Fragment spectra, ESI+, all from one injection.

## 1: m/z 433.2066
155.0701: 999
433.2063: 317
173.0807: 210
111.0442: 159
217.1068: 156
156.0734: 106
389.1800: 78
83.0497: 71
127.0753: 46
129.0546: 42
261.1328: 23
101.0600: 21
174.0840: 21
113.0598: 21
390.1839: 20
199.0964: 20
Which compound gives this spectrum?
[M+H]+ of C20H32O10; best candidate, uncertain: 1,4,7,14,17,20-hexaoxacyclohexacosane-8,13,21,26-tetrone, O=C1CCCCC(=O)OCCOCCOC(=O)CCCCC(=O)OCCOCCO1. Likely class: Carboxylic acids and derivatives. Eluted at 687 s.
Structure candidates for C20H32O10 [M+H]+, most likely first: 1,4,7,14,17,20-hexaoxacyclohexacosane-8,13,21,26-tetrone, O=C1CCCCC(=O)OCCOCCOC(=O)CCCCC(=O)OCCOCCO1, p=67%; none of these, p=33%
Peaks: 83.0497 = C5H7O+; 111.0442 = C6H7O2+; 127.0753 = C7H11O2+; 129.0546 = C6H9O3+; 217.1068 = C10H17O5+; 389.1800 = C18H29O9+ (C2H4O lost); 433.2063 = C20H33O10+ precursor

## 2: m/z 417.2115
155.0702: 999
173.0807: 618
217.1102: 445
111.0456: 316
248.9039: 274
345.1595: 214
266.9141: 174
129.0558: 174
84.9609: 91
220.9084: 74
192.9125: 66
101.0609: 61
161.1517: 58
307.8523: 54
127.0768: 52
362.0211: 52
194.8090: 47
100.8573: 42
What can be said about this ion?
Likely formula C20H32O9 ([M+H]+, ion C20H33O9+). A better scan would help confirm this. Eluted at 690 s.
Peaks: 101.0609 = C5H9O2+; 111.0456 = C6H7O2+; 127.0768 = C7H11O2+; 129.0558 = C6H9O3+

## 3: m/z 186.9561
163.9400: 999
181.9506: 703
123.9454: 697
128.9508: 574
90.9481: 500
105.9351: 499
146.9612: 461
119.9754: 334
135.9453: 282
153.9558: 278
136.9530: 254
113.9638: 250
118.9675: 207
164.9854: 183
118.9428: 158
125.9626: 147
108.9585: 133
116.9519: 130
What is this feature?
Likely inorganic or metal-containing ion. Eluted at 690 s.

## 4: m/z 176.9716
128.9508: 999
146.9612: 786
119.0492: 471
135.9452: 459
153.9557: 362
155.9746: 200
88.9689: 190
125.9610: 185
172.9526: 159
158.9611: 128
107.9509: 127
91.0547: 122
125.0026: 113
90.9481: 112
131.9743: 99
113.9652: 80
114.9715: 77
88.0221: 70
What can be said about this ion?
Likely inorganic or metal-containing ion. Eluted at 693 s.

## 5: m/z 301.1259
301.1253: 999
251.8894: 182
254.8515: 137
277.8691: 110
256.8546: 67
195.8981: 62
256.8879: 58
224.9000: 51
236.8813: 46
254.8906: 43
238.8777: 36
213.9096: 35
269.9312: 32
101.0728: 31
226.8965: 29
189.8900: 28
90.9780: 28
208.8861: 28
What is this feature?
Fragments with one fitting formula: 101.0728 C4H9N2O+. Formula: undetermined. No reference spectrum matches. Eluted at 694 s.

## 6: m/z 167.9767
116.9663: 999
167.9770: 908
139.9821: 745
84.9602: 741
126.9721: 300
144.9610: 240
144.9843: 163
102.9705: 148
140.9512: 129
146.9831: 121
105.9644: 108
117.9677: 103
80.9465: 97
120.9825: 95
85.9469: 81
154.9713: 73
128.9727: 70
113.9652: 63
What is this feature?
Likely inorganic or metal-containing ion. Eluted at 694 s.

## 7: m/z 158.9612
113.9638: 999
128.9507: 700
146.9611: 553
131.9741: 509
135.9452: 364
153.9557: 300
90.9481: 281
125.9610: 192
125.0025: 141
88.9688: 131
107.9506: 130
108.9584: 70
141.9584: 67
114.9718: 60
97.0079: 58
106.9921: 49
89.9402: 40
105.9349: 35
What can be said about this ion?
Likely inorganic or metal-containing ion. Eluted at 696 s.

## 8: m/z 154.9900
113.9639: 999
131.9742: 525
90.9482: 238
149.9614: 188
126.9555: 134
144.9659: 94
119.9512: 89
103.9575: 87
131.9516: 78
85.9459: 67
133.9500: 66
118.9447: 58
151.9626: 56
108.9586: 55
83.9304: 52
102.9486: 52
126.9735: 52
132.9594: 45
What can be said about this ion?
Likely inorganic or metal-containing ion. Eluted at 698 s.

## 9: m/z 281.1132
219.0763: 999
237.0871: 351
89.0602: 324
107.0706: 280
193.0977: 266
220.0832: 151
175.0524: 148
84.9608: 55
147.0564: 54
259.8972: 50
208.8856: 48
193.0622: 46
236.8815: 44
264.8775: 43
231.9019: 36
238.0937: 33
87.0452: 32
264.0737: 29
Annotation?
Tentative formulas, best first: C13H17N2O5+ 0.56. If right, neutral C13H16N2O5, [M+H]+. If C13H17N2O5+: main product ions: 237.0871 C11H13N2O4+, 219.0763 C11H11N2O3+, 193.0977 C10H13N2O2+, 193.0622 C9H9N2O3+, 175.0524 C9H7N2O2+, 147.0564 C8H7N2O+, 107.0706 C4H11O3+, 89.0602 C4H9O2+. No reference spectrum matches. Eluted at 700 s.

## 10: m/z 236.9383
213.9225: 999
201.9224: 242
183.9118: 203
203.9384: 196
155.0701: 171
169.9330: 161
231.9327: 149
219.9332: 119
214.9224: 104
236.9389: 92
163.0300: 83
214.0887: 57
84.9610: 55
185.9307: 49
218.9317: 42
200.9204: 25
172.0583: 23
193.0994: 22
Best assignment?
Likely inorganic or metal-containing ion. Eluted at 701 s.

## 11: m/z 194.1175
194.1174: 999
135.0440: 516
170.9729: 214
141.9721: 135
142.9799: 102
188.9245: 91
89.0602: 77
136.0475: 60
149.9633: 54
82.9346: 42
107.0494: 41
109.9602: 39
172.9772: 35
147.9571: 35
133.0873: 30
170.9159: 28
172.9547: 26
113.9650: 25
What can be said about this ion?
Composition C11H16NO2+; not identified further. Eluted at 701 s.

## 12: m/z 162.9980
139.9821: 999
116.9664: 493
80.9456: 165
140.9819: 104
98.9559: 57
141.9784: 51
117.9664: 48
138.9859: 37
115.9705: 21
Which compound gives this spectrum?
Likely inorganic or metal-containing ion. Eluted at 702 s.

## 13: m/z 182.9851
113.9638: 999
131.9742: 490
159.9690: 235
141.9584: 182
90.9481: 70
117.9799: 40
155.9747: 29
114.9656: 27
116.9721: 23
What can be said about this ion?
Likely inorganic or metal-containing ion. Eluted at 706 s.

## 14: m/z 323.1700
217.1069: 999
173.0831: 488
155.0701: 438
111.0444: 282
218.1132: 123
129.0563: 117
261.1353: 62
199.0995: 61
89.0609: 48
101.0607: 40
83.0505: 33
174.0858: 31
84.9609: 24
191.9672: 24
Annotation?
Likely bis[2-(2-hydroxyethoxy)ethyl] hexanedioate, O=C(CCCCC(=O)OCCOCCO)OCCOCCO (C14H26O8, [M+H]+). Eluted at 707 s.
Structure candidates for C14H26O8 [M+H]+, most likely first: bis[2-(2-hydroxyethoxy)ethyl] hexanedioate, O=C(CCCCC(=O)OCCOCCO)OCCOCCO, p=74%; none of these, p=26%
Peaks: 89.0609 = C4H9O2+ (piece *CCOCCO); 111.0444 = C6H7O2+; 129.0563 = C6H9O3+; 217.1069 = C10H17O5+ (piece *C(=O)CCCCC(=O)OCCOCCO); 261.1353 = C12H21O6+ (piece *CCOC(=O)CCCCC(=O)OCCOCCO)

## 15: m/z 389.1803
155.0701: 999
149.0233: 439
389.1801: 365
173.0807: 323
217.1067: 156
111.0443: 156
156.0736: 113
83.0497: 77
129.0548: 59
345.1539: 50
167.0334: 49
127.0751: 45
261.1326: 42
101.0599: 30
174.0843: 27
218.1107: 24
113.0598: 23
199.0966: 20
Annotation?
[M+H]+ of C18H28O9; best candidate, uncertain: 1,4,7,14,17-pentaoxacyclotricosane-8,13,18,23-tetrone, O=C1CCCCC(=O)OCCOC(=O)CCCCC(=O)OCCOCCO1. Eluted at 708 s.
Structure candidates for C18H28O9 [M+H]+, most likely first: 1,4,7,14,17-pentaoxacyclotricosane-8,13,18,23-tetrone, O=C1CCCCC(=O)OCCOC(=O)CCCCC(=O)OCCOCCO1, p=65%; none of these, p=35%
Peaks: 83.0497 = C5H7O+; 111.0443 = C6H7O2+; 127.0751 = C7H11O2+; 129.0548 = C6H9O3+; 149.0233 = C8H5O3+; 167.0334 = C8H7O4+; 217.1067 = C10H17O5+; 261.1326 = C12H21O6+; 345.1539 = C16H25O8+ (C2H4O lost); 389.1801 = C18H29O9+ precursor

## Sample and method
Source: Homo sapiens
Instrument: Q Exactive
Study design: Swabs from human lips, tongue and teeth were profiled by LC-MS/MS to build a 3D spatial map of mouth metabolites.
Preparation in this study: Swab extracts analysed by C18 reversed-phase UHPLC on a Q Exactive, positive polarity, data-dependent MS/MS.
Material: mouth swab
Method: C18 RP-UHPLC, Q Exactive, positive mode
Dataset: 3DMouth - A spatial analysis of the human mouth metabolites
Keywords: Human, Swab, Mouth, Teeth
Repository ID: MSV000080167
